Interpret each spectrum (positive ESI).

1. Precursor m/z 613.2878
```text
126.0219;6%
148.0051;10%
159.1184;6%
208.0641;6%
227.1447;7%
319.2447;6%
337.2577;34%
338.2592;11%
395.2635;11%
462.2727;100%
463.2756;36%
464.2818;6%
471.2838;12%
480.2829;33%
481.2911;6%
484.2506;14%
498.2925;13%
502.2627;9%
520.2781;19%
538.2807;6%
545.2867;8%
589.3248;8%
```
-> Tentative composition C26H49N2O10S2+. (p = 0.71). RT 344 s.
Chance of each structure for C26H45NO10S2 [M+NH4]+: 3-Sulfocholyltaurine, CC(CCC(=O)NCCS(=O)(=O)O)C1CCC2C3C(O)CC4CC(OS(=O)(=O)O)CCC4(C)C3CC(O)C12C, p=0.23; CC(CCC(=O)NCCS(=O)(=O)O)C1CCC2C3C(OS(=O)(=O)O)CC4CC(O)CCC4(C)C3CC(O)C12C, p=0.06; other, p=0.71
Peak assignments: 126.0219: C2H8NO3S+; 148.0051: C4H6NO3S+; 208.0641: C7H14NO4S+; 498.2925: C23H48NO6S2+; 520.2781: C25H46NO6S2+ (CH3NO4 lost)

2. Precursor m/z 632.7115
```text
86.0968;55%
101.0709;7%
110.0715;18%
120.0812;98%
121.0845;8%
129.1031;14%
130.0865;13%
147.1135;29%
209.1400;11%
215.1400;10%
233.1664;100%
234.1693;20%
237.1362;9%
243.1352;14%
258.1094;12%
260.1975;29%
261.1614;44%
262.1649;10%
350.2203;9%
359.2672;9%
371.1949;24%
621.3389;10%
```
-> Low-mass fragments fit 101.0709 C4H9N2O+, 86.0968 C5H12N+. Possible markers: 86.0968 (leucine or isoleucine immonium). No formula scored well. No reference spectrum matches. RT 270 s.

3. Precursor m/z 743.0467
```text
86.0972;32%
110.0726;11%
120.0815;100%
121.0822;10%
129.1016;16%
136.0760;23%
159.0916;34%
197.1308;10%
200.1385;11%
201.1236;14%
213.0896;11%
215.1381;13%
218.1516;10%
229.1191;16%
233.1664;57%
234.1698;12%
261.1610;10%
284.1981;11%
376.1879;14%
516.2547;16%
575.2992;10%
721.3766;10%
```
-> Low-mass fragments fit 86.0972 C5H12N+. Possible markers: 86.0972 (leucine or isoleucine immonium). No formula scored well. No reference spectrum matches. RT 242 s.

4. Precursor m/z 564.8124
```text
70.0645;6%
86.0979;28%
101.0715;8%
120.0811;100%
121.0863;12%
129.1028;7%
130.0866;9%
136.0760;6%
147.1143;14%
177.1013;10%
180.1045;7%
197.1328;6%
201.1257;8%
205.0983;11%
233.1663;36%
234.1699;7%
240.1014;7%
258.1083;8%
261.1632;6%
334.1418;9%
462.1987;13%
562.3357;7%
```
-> Low-mass fragments fit 101.0715 C4H9N2O+, 86.0979 C5H12N+, 70.0645 C4H8N+. No formula scored well. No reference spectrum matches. RT 264 s.

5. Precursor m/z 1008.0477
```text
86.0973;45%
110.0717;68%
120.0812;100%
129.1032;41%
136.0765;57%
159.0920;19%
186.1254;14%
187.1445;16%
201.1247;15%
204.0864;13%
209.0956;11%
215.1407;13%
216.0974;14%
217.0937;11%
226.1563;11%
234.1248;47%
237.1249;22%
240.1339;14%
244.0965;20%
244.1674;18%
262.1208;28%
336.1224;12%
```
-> Low-mass fragments fit 86.0973 C5H12N+. Possible markers: 86.0973 (leucine or isoleucine immonium). No formula scored well. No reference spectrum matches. RT 281 s.

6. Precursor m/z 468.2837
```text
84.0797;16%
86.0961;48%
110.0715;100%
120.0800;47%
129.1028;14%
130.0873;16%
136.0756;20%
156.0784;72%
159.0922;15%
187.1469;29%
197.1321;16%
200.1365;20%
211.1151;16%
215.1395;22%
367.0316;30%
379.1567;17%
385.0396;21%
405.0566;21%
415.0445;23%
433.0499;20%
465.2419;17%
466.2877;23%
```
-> Low-mass fragments fit 86.0961 C5H12N+, 84.0797 C5H10N+. Possible markers: 86.0961 (leucine or isoleucine immonium), 84.0797 (lysine or pipecolate immonium). No formula scored well. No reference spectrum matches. RT 240 s.

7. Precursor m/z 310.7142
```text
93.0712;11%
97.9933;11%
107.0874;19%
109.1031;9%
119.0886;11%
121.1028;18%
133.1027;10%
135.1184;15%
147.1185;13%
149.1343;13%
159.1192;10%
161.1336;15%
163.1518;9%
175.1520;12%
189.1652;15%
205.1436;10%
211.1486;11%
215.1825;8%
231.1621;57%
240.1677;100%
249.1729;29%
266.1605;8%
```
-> Low-mass fragments fit 107.0874 C8H11+, 93.0712 C7H9+. No formula scored well. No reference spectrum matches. RT 449 s.

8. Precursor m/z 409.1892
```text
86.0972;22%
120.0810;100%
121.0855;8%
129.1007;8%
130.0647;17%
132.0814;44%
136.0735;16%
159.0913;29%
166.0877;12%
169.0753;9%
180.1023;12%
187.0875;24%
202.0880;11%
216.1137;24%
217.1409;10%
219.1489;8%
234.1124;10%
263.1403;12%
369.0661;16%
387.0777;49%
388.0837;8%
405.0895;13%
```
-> Low-mass fragments fit 86.0972 C5H12N+. Possible markers: 86.0972 (leucine or isoleucine immonium). No formula scored well. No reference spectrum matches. RT 237 s.

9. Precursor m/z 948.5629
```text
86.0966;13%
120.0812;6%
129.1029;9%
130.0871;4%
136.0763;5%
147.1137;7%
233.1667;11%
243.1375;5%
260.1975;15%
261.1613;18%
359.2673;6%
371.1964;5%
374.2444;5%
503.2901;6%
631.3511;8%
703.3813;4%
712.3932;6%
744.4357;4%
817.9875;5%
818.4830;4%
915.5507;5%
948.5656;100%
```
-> Tentative composition C49H74N9O10+. (p = 0.66). RT 270 s.
Peak assignments: 86.0966: C5H12N+; 129.1029: C6H13N2O+; 130.0871: C6H12NO2+; 136.0763: C8H10NO+; 147.1137: C6H15N2O2+; 233.1667: C14H21N2O+; 260.1975: C12H26N3O3+; 948.5656: precursor

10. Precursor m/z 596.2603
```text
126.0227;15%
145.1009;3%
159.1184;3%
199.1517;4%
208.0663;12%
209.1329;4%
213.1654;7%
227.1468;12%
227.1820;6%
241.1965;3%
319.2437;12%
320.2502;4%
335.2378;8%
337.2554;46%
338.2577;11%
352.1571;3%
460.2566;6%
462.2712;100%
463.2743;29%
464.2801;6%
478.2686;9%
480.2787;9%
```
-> [M+H]+ of C26H45NO10S2; a weak lead is 3-Sulfocholyltaurine, CC(CCC(=O)NCCS(=O)(=O)O)C1CCC2C3C(O)CC4CC(OS(=O)(=O)O)CCC4(C)C3CC(O)C12C or something close to it. (p = 0.52). RT 320 s.
Chance of each structure for C26H45NO10S2 [M+H]+: 3-Sulfocholyltaurine, CC(CCC(=O)NCCS(=O)(=O)O)C1CCC2C3C(O)CC4CC(OS(=O)(=O)O)CCC4(C)C3CC(O)C12C, p=0.40; CC(CCC(=O)NCCS(=O)(=O)O)C1CCC2C3C(OS(=O)(=O)O)CC4CC(O)CCC4(C)C3CC(O)C12C, p=0.13; CC(CCC(=O)NCCS(=O)(=O)O)C1CCC2C3C(OS(=O)(=O)O)C(O)C4CC(O)CCC4(C)C3CCC12C, p=0.06; other, p=0.41
Peak assignments: 126.0227: C2H8NO3S+; 199.1517: C12H23S+; 208.0663: C7H14NO4S+; 227.1468: C13H23OS+

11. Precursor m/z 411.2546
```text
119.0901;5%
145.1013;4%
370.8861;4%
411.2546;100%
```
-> Tentative composition C24H36NaO4+. This scan alone may not settle the call. RT 360 s.

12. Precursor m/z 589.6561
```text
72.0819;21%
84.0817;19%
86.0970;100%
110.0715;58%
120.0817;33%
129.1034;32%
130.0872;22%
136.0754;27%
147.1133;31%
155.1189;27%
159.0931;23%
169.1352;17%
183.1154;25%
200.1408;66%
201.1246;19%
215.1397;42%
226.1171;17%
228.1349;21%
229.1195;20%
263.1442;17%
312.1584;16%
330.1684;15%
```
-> Low-mass fragments fit 86.0970 C5H12N+, 84.0817 C5H10N+, 72.0819 C4H10N+. Possible markers: 86.0970 (leucine or isoleucine immonium), 84.0817 (lysine or pipecolate immonium). No formula scored well. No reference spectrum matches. RT 243 s.

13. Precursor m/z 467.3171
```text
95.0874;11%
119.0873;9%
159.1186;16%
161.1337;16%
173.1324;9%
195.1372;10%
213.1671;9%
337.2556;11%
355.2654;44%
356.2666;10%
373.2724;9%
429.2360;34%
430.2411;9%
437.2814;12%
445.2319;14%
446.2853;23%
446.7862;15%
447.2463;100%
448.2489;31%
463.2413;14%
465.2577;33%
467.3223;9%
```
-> Tentative composition C30H43O4+. Another ion of the same compound would help confirm this. Much of the strong signal is not assigned to this ion. RT 311 s.

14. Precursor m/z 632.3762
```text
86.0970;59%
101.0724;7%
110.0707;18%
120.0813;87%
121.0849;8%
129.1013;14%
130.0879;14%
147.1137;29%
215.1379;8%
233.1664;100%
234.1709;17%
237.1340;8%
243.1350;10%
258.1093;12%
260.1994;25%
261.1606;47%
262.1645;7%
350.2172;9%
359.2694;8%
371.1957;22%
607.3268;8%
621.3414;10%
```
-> Low-mass fragments fit 130.0879 C6H12NO2+, 101.0724 C4H9N2O+, 86.0970 C5H12N+. Possible markers: 86.0970 (leucine or isoleucine immonium). No formula scored well. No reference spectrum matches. RT 269 s.

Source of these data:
Species: Mus musculus
Mass spectrometer: maXis
Preparation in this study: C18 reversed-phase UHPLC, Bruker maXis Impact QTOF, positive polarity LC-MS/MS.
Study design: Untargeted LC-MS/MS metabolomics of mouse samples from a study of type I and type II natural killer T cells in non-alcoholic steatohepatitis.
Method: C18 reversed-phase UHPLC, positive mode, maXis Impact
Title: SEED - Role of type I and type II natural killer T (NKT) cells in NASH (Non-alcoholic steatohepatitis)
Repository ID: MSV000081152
